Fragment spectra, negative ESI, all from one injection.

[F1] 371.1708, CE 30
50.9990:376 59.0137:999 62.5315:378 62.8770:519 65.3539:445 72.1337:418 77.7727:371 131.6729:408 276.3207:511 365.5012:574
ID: Best ion formula, uncertain: C18H27O8-. Much of the strong signal is not assigned to this ion. The spectrum may be mixed. Retention time: 311 s.

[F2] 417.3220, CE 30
55.7197:24 59.0138:999[C2H3O2-] 67.2015:24 87.0088:32 143.1234:24
ID: Best ion formula, uncertain: C23H45O6-. Retention time: 309 s.

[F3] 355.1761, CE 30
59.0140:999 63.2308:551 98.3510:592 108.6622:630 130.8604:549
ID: Best ion formula, uncertain: C18H27O7-. This scan alone may not settle the call. The spectrum may be mixed. Retention time: 310 s.

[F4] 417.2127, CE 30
59.0138:999[C2H3O2-] 92.0464:21 143.0705:24 198.1357:23 220.8618:23 273.2067:21 322.0011:21 328.9008:22 379.3191:21
ID: Best ion formula, uncertain: C20H33O9-. The spectrum may be mixed. Retention time: 311 s.

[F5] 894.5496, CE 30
110.7743:228 251.2984:212 279.2337:999[C18H31O2-]
ID: Best ion formula, uncertain: C48H81NO12P-. This scan alone may not settle the call. Retention time: 310 s.

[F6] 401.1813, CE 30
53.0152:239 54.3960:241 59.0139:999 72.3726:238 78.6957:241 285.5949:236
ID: Best ion formula, uncertain: C19H29O9-. This scan alone may not settle the call. Much of the strong signal is not assigned to this ion. The spectrum may be mixed. Retention time: 310 s.

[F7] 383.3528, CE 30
59.0136:27[C2H3O2-] 165.8983:22 383.3532:999[C24H47O3- (precursor)]
ID: Best ion formula, uncertain: C24H47O3-. This scan alone may not settle the call. Retention time: 310 s.

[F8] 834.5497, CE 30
112.8967:92 195.2022:105 211.1602:91 223.1351:145 241.2177:896[C15H29O2-] 255.2365:97 293.2125:999[C18H29O3-] 528.3470:93[C28H51NO6P-] 672.4233:214[C35H63NO9P-] 769.3843:110
ID: Best ion formula, uncertain: C43H81NO12P-. Class: Glycerophospholipids. Retention time: 311 s.

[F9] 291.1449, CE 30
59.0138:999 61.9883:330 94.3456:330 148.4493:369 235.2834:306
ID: Ion formula C13H23O7-; adduct and structure open. Another ion of the same compound would help confirm this. Much of the strong signal is not assigned to this ion. Retention time: 308 s.

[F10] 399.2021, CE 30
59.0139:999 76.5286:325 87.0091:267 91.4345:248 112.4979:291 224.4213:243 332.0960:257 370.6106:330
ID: Ion formula C20H31O8-; adduct and structure open. Much of the strong signal is not assigned to this ion. The spectrum may be mixed. Retention time: 311 s.

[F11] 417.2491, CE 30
57.0344:33 59.0138:999[C2H3O2-] 73.0293:38 97.0660:44[C6H9O-] 106.8682:30 341.8744:28
ID: Best ion formula, uncertain: C21H37O8-. The spectrum may be mixed. Retention time: 308 s.

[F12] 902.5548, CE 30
96.1231:166 168.0433:178[C4H11NO4P-] 257.2255:186 301.2183:999 302.2202:223 303.2331:453[C20H31O2-] 317.2173:208 319.2287:646[C20H31O3-] 364.7411:153 376.2869:163 828.5137:436
ID: Likely the lipid PC 40:9;O (C48H78NO9P, [M+CH3COO]-). Retention time: 311 s.

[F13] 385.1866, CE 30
59.0140:999[C2H3O2-] 113.0612:424[C6H9O2-] 210.9859:338 357.6512:310
ID: Best ion formula, uncertain: C19H29O8-. The spectrum may be mixed. Retention time: 310 s.

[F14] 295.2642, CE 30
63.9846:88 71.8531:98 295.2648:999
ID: Best ion formula, uncertain: C19H35O2-. This scan alone may not settle the call. Retention time: 309 s.

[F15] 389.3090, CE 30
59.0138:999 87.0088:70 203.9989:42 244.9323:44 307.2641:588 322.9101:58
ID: Candidate ion formulas, none certain: C22H45O3S- 0.34. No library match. The spectrum may be mixed. Retention time: 311 s.

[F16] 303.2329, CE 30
59.0137:999[C2H3O2-] 65.6356:177 202.4033:155 223.1153:150 303.2325:394[C20H31O2- (precursor)]
ID: Ion C20H31O2-, likely [M-H]- of C20H32O2; structure open. This scan alone may not settle the call. The spectrum may be mixed. Retention time: 311 s.

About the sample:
Organism or sample type: Caenorhabditis elegans
Instrument: Thermo Orbitrap ID-X Tribrid
Study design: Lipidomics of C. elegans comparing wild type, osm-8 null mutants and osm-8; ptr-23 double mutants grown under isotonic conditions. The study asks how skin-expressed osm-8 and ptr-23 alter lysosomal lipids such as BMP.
Sample metadata: time: day 1 adult; medium: NGM plates with OP50, 51 mM NaCl; genotype: wild type; material: whole worms (day 1 adults); method: negative mode lipidomics, C18
Project: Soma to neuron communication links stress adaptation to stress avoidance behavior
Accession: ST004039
